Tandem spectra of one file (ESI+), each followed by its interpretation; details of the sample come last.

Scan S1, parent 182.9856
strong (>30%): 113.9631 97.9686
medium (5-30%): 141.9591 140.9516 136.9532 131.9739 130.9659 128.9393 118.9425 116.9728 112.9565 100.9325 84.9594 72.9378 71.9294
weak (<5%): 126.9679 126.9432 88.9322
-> Likely inorganic or metal-containing ion. Confidence 0.80. tR 752 s.

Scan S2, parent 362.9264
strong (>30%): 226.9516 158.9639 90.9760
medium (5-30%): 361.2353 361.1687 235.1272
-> Likely inorganic or metal-containing ion. Confidence 0.80. tR 714 s.

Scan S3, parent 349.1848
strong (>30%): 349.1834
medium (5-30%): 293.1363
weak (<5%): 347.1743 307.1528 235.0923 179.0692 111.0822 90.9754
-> Candidate ion formulas, none certain: C16H29O8+, score 0.11. tR 719 s.

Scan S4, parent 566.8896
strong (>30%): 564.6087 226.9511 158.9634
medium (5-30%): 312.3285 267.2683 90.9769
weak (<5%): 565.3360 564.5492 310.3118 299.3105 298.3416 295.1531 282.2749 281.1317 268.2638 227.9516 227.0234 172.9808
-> Likely inorganic or metal-containing ion. Confidence 0.80. tR 694 s.

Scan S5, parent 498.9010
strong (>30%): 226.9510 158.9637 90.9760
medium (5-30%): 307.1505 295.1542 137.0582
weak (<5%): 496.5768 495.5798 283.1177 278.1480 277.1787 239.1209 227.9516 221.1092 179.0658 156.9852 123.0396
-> Probably not a sample metabolite as such: salt cluster ion, C7H3O10F6Na6+. Confidence 0.96. tR 691 s.

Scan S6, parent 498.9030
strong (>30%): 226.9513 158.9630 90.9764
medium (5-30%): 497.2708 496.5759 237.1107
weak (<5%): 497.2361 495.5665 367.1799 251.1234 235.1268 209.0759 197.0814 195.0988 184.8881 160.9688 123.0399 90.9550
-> Probably not a sample metabolite as such: salt cluster ion, C7H7O14Na8+. Confidence 0.64. tR 660 s.

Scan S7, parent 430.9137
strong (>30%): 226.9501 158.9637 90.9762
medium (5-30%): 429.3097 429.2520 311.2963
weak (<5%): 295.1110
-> Probably not a sample metabolite as such: salt cluster ion, C6H6O12Na7+. Confidence 0.84. tR 684 s.

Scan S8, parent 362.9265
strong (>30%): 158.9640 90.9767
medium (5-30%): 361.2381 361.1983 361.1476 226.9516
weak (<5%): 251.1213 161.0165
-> Likely inorganic or metal-containing ion. Confidence 0.80. tR 682 s.

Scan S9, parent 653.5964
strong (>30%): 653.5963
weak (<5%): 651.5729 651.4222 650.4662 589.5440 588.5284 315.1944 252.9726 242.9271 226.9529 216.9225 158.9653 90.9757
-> Likely inorganic or metal-containing ion. Confidence 0.80. tR 677 s.

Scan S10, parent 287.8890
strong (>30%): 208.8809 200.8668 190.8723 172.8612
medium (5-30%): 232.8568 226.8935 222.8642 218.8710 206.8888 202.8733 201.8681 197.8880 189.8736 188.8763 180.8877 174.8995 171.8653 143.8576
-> Likely inorganic or metal-containing ion. Confidence 0.80. tR 740 s.

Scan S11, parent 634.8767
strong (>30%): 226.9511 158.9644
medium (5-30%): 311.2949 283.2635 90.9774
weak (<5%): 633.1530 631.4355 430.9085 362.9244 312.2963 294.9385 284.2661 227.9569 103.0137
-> Likely inorganic or metal-containing ion. Confidence 0.80. tR 710 s.

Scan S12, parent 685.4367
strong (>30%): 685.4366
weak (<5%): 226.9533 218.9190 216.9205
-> Ion formula C42H63NaO4P+; adduct and structure open. Another ion of the same compound would help confirm this. tR 652 s.

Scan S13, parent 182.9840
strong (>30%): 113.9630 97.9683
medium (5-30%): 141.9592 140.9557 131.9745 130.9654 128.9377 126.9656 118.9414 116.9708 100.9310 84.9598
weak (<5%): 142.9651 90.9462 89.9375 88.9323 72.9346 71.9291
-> Likely inorganic or metal-containing ion. Confidence 0.80. tR 750 s.

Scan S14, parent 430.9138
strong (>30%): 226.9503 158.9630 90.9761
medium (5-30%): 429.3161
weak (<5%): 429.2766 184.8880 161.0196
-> Probably not a sample metabolite as such: salt cluster ion, C6H6O12Na7+. Confidence 0.84. tR 651 s.

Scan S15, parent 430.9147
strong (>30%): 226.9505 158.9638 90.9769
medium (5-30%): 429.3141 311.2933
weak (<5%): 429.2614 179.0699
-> Probably not a sample metabolite as such: salt cluster ion, C6H6O12Na7+. Confidence 0.84. tR 714 s.

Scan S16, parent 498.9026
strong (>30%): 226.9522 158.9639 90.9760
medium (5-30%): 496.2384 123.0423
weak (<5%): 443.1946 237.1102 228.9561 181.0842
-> Probably not a sample metabolite as such: salt cluster ion, C7H7O14Na8+. Confidence 0.64. tR 722 s.

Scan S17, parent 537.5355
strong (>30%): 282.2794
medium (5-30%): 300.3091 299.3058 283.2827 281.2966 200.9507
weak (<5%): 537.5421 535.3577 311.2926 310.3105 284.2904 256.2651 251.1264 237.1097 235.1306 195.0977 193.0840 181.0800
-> [M+H]+ of C34H68N2O2; a weak lead is N-[2-(hexadecanoylamino)ethyl]hexadecanamide, CCCCCCCCCCCCCCCC(=O)NCCNC(=O)CCCCCCCCCCCCCCC or something close to it. Likely class: Fatty Acyls. This scan alone may not settle the call. Confidence 0.66. tR 680 s.
Peak formulas, by exact mass: 282.2794 = C18H36NO+ | 299.3058 = C18H39N2O+
Ranked candidates for C34H68N2O2 [M+H]+: 0.66 N-[2-(hexadecanoylamino)ethyl]hexadecanamide, CCCCCCCCCCCCCCCC(=O)NCCNC(=O)CCCCCCCCCCCCCCC | 0.34 not listed

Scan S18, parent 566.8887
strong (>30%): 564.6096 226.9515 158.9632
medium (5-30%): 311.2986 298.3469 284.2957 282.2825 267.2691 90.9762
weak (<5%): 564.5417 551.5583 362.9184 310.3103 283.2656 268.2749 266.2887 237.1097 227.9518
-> Likely inorganic or metal-containing ion. Confidence 0.80. tR 701 s.

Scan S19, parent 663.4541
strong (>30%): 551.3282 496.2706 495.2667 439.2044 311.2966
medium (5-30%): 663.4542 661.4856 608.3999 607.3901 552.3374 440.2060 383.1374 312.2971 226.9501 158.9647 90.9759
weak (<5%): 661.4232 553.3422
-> Tentative composition C42H64O4P+. This scan alone may not settle the call. tR 656 s.

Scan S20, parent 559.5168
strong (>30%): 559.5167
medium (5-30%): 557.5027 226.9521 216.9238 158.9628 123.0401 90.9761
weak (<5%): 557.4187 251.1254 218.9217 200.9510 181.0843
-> Likely inorganic or metal-containing ion. Confidence 0.80. tR 661 s.

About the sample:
Organism or sample type: Mus musculus
Acquired on: maXis
Time: day 10
Material: feces
Treatment: Salmonella infection
Extract: 50% methanol
Method: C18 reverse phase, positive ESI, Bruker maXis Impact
Health: healthy
Sex: male
Title: SEED - Mouse Fecal Samples
Keywords: mouse, fecal, CMI, SEED
